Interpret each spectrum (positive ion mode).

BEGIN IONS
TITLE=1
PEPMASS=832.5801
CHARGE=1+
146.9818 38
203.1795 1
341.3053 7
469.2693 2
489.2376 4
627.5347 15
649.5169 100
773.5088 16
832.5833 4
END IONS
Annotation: A weak lead: PC 38:4, C46H84NO8P, [M+Na]+. Estimated probability 0.50. Elutes at 1237 s.
Fragment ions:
- 146.9818: C2H5NaO4P+
- 341.3053: C21H41O3+
- 489.2376: C25H39NaO6P+
- 773.5088: C43H75NaO8P+ loss of C3H9N
- 832.5833: C46H84NNaO8P+ (precursor)

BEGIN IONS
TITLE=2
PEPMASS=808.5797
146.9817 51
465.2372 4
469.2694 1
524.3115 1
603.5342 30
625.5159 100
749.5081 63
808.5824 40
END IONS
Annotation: Tentative composition C44H84NNaO8P+. Likely class: Glycerophospholipids. Estimated probability 0.64. Elutes at 1240 s.
Fragment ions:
- 146.9817: C2H5NaO4P+
- 749.5081: C41H75NaO8P+ loss of C3H9N
- 808.5824: C44H84NNaO8P+ (precursor)

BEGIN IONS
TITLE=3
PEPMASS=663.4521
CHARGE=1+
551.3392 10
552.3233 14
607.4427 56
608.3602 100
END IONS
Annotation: Composition C42H64O4P+; not identified further. A better scan would help confirm this. Much of the strong signal is not assigned to this ion. Elutes at 1259 s.

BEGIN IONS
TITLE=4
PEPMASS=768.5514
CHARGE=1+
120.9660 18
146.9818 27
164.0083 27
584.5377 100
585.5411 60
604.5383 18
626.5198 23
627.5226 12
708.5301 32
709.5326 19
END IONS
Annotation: Tentative composition C43H79NO8P+. Likely class: Glycerophospholipids. Estimated probability 0.85. Elutes at 1262 s.
Fragment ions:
- 627.5226: C40H69NO4+•
- 708.5301: C41H75NO6P+ loss of C2H4O2

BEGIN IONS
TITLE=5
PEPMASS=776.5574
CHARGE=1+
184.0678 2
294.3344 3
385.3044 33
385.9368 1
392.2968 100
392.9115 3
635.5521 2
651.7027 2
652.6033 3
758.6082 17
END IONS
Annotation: Tentative composition C45H79NO7P+. A better scan would help confirm this. Elutes at 1278 s.

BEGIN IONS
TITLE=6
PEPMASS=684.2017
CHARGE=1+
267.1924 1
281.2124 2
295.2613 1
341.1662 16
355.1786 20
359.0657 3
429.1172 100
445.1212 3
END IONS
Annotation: Reads as siloxane background ion. A better scan would help confirm this. Estimated probability 0.93. Elutes at 1290 s.

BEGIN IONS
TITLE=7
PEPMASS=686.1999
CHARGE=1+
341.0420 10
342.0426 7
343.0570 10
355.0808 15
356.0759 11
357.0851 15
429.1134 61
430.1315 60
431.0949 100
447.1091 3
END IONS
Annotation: Reads as siloxane background ion. A better scan would help confirm this. Estimated probability 0.93. Elutes at 1292 s.

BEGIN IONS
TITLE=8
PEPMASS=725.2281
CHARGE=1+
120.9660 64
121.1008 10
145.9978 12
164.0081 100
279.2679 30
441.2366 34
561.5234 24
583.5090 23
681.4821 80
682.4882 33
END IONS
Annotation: By mass alone: 121.1008 C9H13+. Elutes at 1293 s.

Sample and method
Organism or sample type: Homo sapiens
Study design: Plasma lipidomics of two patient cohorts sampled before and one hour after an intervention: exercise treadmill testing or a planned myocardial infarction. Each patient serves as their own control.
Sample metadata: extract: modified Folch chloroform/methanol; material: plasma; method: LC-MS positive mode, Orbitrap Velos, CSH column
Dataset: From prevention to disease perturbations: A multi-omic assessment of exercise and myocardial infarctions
